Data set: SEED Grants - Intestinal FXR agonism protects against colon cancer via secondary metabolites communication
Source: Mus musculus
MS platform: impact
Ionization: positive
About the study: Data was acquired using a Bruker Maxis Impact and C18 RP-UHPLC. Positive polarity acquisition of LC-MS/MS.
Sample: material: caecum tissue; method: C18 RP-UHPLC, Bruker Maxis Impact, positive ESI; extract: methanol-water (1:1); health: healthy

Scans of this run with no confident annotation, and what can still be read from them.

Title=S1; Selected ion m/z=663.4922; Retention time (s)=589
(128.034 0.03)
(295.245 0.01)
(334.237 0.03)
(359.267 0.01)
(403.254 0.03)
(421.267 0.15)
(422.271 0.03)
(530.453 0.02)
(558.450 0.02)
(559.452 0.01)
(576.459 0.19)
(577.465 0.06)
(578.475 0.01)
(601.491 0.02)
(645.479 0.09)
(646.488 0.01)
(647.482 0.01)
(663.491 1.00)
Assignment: [M+Na]+ of C36H68N2O7; a weak lead is Topostin D (D640), CCCCCCCCCCCCCC(CC(=O)NCC(=O)NC(CO)C(=O)O)OC(=O)CCCCCCCCCCCC(C)C or something close to it. Class: Carboxylic acids and derivatives.
Chance of each structure for C36H68N2O7 [M+Na]+: CC(C)CCCCCCCCCCCC(=O)OC(CCCCCCCCCCC(C)C)CC(=O)NCC(=O)NC(CO)C(=O)O, p=30%; Topostin D (D640), CCCCCCCCCCCCCC(CC(=O)NCC(=O)NC(CO)C(=O)O)OC(=O)CCCCCCCCCCCC(C)C, p=11%; NAGlySer 15:0/16:0, CCCCCCCCCCCCCCC(=O)OC(CCCCCCCC)CCCCCCC(=O)NCC(=O)NC(CO)C(=O)O, p=4%; CC(C)CCCCCCCCCCCC(CC(=O)NCC(=O)NC(CO)C(=O)O)OC(=O)CCCCCCCCCCC(C)C (in silico), p=3%; something else, p=52%
Annotated peaks: 663.491 C36H68N2NaO7+ (precursor); 645.479 C36H66N2NaO6+ loss of H2O; 601.491 C35H66N2NaO4+ loss of CH2O3; 578.475 C33H65NNaO5+ loss of C3H3NO2; 576.459 C33H63NNaO5+ loss of C3H5NO2; 530.453 C32H61NNaO3+ loss of C4H7NO4; 421.267 C21H38N2NaO5+; 359.267 C20H36N2NaO2+; 334.237 C20H32NO3+; 128.034 C5H6NO3+

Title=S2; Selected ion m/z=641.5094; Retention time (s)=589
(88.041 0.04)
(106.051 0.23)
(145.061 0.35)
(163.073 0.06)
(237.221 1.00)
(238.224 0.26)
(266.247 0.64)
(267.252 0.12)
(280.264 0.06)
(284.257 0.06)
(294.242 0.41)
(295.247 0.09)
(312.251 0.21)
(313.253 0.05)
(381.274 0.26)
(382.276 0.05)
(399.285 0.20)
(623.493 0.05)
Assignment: C36H69N2O7+; most likely C36H68N2O7 as [M+H]+. No structure assigned. Class: Carboxylic acids and derivatives.
Chance of each structure for C36H68N2O7 [M+H]+: Topostin D (D640), CCCCCCCCCCCCCC(CC(=O)NCC(=O)NC(CO)C(=O)O)OC(=O)CCCCCCCCCCCC(C)C, p=21%; CC(C)CCCCCCCCCCCC(=O)OC(CCCCCCCCCCC(C)C)CC(=O)NCC(=O)NC(CO)C(=O)O, p=20%; NAGlySer 15:0/16:0, CCCCCCCCCCCCCCC(=O)OC(CCCCCCCC)CCCCCCC(=O)NCC(=O)NC(CO)C(=O)O, p=13%; something else, p=46%
Annotated peaks: 399.285 C21H39N2O5+; 381.274 C21H37N2O4+; 294.242 C18H32NO2+; 284.257 C17H34NO2+; 280.264 C18H34NO+; 266.247 C17H32NO+; 237.221 C16H29O+; 145.061 C5H9N2O3+

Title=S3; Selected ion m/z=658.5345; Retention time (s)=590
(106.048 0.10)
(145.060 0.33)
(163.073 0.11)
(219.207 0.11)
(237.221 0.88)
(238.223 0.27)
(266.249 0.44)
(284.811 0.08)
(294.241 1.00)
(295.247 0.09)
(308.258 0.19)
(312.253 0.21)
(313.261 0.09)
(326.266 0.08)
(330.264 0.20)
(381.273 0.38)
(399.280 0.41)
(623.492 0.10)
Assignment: The ion is C36H72N3O7+.

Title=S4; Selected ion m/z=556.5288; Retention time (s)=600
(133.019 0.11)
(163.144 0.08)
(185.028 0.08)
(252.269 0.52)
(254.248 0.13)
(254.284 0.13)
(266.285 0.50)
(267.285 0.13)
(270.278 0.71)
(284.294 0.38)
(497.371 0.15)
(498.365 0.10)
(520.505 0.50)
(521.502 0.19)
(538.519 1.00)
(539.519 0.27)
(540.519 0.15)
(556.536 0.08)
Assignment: C34H70NO4+; most likely C34H69NO4 as [M+H]+. No structure assigned. Class: Sphingolipids.
Annotated peaks: 556.536 C34H70NO4+ (precursor); 538.519 C34H68NO3+ loss of H2O; 284.294 C18H38NO+; 270.278 C17H36NO+; 266.285 C18H36N+; 254.284 C17H36N+; 254.248 C16H32NO+; 252.269 C17H34N+

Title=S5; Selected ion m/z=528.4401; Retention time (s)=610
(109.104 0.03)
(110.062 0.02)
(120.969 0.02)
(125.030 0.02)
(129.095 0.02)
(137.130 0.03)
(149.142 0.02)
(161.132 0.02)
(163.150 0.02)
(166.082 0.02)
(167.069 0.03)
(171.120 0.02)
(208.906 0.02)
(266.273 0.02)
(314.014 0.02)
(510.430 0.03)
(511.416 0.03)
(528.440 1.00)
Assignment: Best ion formula, uncertain: C34H58NO3+.

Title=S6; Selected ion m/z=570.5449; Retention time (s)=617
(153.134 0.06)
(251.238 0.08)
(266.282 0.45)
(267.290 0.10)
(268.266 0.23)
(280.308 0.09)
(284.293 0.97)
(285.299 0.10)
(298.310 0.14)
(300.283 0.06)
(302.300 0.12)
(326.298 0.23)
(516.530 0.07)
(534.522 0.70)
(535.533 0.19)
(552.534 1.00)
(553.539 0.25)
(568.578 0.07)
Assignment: The ion is C35H72NO4+. This scan alone may not settle the call.

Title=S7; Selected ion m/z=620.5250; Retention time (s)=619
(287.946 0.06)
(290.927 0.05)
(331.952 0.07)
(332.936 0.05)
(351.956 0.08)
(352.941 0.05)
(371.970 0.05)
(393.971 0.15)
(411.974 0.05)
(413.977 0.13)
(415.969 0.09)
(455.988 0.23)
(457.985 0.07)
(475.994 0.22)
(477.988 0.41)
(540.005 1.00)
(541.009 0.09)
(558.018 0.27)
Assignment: Best ion formula, uncertain: C38H70NO5+. Much of the strong signal is not assigned to this ion.

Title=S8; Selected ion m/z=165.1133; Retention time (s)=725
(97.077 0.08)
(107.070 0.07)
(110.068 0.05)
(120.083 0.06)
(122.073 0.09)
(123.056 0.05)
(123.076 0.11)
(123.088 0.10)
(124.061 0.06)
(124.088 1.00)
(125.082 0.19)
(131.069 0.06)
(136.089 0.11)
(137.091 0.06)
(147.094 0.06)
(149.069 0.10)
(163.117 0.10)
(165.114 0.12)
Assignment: Best ion formula, uncertain: C8H13N4+.
Annotated peaks: 165.114 C8H13N4+ (precursor); 125.082 C5H9N4+ loss of C3H4; 124.088 C6H10N3+ loss of C2H3N; 97.077 C5H9N2+ loss of C3H4N2

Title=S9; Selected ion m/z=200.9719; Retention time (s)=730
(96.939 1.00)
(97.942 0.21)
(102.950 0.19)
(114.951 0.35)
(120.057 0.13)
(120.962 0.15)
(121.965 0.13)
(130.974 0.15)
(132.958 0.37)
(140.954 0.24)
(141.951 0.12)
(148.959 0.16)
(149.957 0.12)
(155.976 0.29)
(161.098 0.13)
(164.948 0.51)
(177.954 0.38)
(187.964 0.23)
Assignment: Reads as inorganic or metal-containing ion.

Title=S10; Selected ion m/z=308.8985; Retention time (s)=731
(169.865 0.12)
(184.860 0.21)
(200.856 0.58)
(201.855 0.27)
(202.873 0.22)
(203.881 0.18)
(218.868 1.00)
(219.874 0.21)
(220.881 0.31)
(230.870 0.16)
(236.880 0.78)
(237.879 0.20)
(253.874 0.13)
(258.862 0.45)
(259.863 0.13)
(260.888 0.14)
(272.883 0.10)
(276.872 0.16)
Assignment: Reads as inorganic or metal-containing ion.

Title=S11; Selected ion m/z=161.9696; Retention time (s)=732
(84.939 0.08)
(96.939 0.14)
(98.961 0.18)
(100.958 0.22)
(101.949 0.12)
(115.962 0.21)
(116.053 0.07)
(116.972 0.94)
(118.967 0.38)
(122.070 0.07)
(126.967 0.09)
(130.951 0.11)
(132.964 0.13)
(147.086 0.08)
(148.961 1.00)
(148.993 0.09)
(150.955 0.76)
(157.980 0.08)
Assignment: Reads as inorganic or metal-containing ion.
